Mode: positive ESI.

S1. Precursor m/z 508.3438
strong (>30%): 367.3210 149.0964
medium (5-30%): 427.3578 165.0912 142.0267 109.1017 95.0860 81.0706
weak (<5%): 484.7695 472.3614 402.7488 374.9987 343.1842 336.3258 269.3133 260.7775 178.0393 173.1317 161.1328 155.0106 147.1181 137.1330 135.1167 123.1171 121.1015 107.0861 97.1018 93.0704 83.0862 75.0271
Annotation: By mass alone: 149.0964 C10H13O+, 109.1017 C8H13+, 95.0860 C7H11+, 81.0706 C6H9+. tR 595 s.

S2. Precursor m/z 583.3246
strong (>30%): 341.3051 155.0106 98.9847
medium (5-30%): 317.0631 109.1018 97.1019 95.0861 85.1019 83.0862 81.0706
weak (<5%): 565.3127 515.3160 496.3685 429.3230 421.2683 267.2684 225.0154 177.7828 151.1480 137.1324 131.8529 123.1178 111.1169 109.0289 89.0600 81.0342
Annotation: Likely the lipid LPI 18:0 (C27H53O12P, [M+H-H2O]+). tR 591 s.
Peak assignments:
m/z 341.3051 C21H41O3+
m/z 317.0631 C9H18O10P+
m/z 267.2684 C18H35O+
m/z 155.0106 C3H8O5P+
m/z 109.1018 C8H13+
m/z 98.9847 H4O4P+
m/z 97.1019 C7H13+
m/z 95.0861 C7H11+
m/z 85.1019 C6H13+
m/z 83.0862 C6H11+
m/z 81.0706 C6H9+

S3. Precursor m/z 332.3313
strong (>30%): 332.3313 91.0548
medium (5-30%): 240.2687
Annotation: [M]+ of C23H42N: Benzyl-dimethyl-tetradecylammonium, CCCCCCCCCCCCCC[N+](C)(C)Cc1ccccc1, or an isomer much like it. Class: Benzene and substituted derivatives. tR 592 s.
Structure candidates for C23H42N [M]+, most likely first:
0.97 Benzyl-dimethyl-tetradecylammonium, CCCCCCCCCCCCCC[N+](C)(C)Cc1ccccc1
0.03 not listed
Peak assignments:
m/z 332.3313 C23H42N+ precursor
m/z 240.2687 C16H34N+
m/z 91.0548 C7H7+

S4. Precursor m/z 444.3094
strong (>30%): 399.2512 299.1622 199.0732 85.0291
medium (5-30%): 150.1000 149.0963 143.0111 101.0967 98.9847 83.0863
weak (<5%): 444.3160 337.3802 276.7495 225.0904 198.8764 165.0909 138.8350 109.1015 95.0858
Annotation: Likely formula C20H43O7P ([M+NH4]+, ion C20H47NO7P+). This scan alone may not settle the call. tR 581 s.
Peak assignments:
m/z 399.2512 C18H40O7P+
m/z 299.1622 C12H28O6P+
m/z 199.0732 C6H16O5P+
m/z 149.0963 C10H13O+
m/z 143.0111 C2H8O5P+
m/z 101.0967 C6H13O+
m/z 98.9847 H4O4P+
m/z 85.0291 C4H5O2+
m/z 83.0863 C6H11+

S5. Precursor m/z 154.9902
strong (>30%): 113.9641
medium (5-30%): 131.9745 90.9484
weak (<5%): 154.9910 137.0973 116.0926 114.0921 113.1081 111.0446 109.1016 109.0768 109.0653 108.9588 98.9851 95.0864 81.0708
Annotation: Likely iron adduct ion: FeC4H7N2O+. tR 590 s.

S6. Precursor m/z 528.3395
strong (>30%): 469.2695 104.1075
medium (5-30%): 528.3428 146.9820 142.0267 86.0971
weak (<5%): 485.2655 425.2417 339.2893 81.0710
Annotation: By mass alone: 104.1075 C5H14NO+, 86.0971 C5H12N+. Possible markers: 104.1075 (choline), 86.0971 (leucine or isoleucine immonium). tR 579 s.

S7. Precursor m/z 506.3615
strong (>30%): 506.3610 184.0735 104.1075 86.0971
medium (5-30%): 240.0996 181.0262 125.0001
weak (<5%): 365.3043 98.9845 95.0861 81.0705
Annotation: A weak lead: LPC O-18:2, C26H52NO6P, [M+H]+. tR 579 s.
Peak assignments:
m/z 506.3610 C26H53NO6P+ precursor
m/z 240.0996 C8H19NO5P+
m/z 184.0735 C5H15NO4P+
m/z 181.0262 C5H10O5P+
m/z 125.0001 C2H6O4P+
m/z 104.1075 C5H14NO+
m/z 86.0971 C5H12N+

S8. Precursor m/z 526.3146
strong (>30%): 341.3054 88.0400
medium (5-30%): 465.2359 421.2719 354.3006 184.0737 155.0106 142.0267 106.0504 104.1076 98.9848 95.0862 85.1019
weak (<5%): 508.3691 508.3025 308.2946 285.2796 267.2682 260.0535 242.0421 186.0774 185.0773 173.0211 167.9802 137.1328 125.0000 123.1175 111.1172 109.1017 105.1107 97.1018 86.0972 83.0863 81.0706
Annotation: A weak lead: LPS 18:0, C24H48NO9P, [M+H]+. tR 590 s.
Peak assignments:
m/z 421.2719 C21H42O6P+
m/z 354.3006 C21H40NO3+
m/z 341.3054 C21H41O3+
m/z 184.0737 C5H15NO4P+
m/z 173.0211 C3H10O6P+
m/z 155.0106 C3H8O5P+
m/z 142.0267 C2H9NO4P+
m/z 109.1017 C8H13+
m/z 106.0504 C3H8NO3+
m/z 104.1076 C5H14NO+
m/z 98.9848 H4O4P+
m/z 97.1018 C7H13+
m/z 95.0862 C7H11+
m/z 88.0400 C3H6NO2+
m/z 85.1019 C6H13+
m/z 81.0706 C6H9+

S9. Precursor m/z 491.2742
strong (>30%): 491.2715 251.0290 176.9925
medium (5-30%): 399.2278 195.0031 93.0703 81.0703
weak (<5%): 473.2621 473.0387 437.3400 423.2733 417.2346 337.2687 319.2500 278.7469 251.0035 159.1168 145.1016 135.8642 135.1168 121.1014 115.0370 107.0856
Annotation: By mass alone: 145.1016 C11H13+, 135.1168 C10H15+, 121.1014 C9H13+, 107.0856 C8H11+, 93.0703 C7H9+, 81.0703 C6H9+. tR 588 s.

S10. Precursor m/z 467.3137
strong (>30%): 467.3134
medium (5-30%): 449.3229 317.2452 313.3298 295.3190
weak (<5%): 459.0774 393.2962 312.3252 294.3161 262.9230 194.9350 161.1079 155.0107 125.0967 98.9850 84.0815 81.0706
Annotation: Tentative composition C23H48O7P+. The call may need more than this one scan. tR 595 s.

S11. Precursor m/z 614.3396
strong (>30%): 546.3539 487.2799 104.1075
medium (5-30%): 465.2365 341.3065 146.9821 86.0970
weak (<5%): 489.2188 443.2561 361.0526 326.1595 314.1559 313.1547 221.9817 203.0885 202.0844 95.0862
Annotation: By mass alone: 104.1075 C5H14NO+, 86.0970 C5H12N+. Possible markers: 104.1075 (choline). tR 593 s.

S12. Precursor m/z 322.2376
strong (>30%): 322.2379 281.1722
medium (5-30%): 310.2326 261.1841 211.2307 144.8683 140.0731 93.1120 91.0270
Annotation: Tentative composition C19H32NO3+. This scan alone may not settle the call. tR 576 s.

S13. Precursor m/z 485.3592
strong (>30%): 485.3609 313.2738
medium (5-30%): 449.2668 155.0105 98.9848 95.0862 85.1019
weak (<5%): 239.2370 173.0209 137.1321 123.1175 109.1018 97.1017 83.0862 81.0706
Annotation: By mass alone: 95.0862 C7H11+, 85.1019 C6H13+. tR 575 s.

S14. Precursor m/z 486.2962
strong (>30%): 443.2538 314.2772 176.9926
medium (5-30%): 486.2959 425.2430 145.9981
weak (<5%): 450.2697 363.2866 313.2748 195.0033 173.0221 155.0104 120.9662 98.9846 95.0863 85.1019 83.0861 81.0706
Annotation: Likely the lipid LPE O-18:2 (C23H46NO6P, [M+Na]+). tR 576 s.
Peak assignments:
m/z 486.2959 C23H46NNaO6P+ precursor
m/z 443.2538 C21H41NaO6P+
m/z 425.2430 C21H39NaO5P+
m/z 313.2748 C19H37O3+
m/z 195.0033 C3H9NaO6P+
m/z 176.9926 C3H7NaO5P+
m/z 145.9981 C2H6NNaO3P+

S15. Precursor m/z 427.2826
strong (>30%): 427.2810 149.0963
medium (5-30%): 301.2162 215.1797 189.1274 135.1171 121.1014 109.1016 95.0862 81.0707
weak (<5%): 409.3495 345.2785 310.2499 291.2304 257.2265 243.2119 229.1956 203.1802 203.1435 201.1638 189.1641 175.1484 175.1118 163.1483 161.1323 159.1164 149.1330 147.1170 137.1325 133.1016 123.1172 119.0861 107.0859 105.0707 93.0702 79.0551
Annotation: Likely formula C25H40O4 ([M+Na]+, ion C25H40NaO4+). tR 574 s.
Peak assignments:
m/z 427.2810 C25H40NaO4+ precursor
m/z 301.2162 C20H29O2+
m/z 243.2119 C18H27+
m/z 215.1797 C16H23+
m/z 203.1435 C14H19O+
m/z 189.1641 C14H21+
m/z 189.1274 C13H17O+
m/z 175.1484 C13H19+
m/z 175.1118 C12H15O+
m/z 161.1323 C12H17+
m/z 149.1330 C11H17+
m/z 149.0963 C10H13O+
m/z 147.1170 C11H15+
m/z 137.1325 C10H17+
m/z 135.1171 C10H15+
m/z 121.1014 C9H13+
m/z 109.1016 C8H13+
m/z 107.0859 C8H11+
m/z 105.0707 C8H9+
m/z 95.0862 C7H11+
m/z 81.0707 C6H9+

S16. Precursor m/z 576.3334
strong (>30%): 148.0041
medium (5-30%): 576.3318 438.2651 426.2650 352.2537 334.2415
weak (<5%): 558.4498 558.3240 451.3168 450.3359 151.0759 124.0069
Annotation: Likely formula C30H51NO6S ([M+Na]+, ion C30H51NNaO6S+). Class: Prenol lipids. tR 592 s.
Structure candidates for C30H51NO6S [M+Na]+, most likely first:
0.20 Cc1c(O)cc2c(c1C)OC(C)(CCCC(C)CCCC(C)CCCC(C)C(=O)NCCS(=O)(=O)O)CC2 (in silico)
0.80 not listed
Peak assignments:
m/z 576.3318 C30H51NNaO6S+ precursor
m/z 438.2651 C22H41NNaO4S+
m/z 426.2650 C21H41NNaO4S+
m/z 352.2537 C17H38NO4S+
m/z 334.2415 C17H36NO3S+

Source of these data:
Organism or sample type: Mus musculus
Acquired on: Q Exactive
Method: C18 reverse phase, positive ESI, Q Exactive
Treatment: normal chow diet (control)
Extract: methanol-water (4:1)
Health: healthy
Material: feces
Time: day 75
Study: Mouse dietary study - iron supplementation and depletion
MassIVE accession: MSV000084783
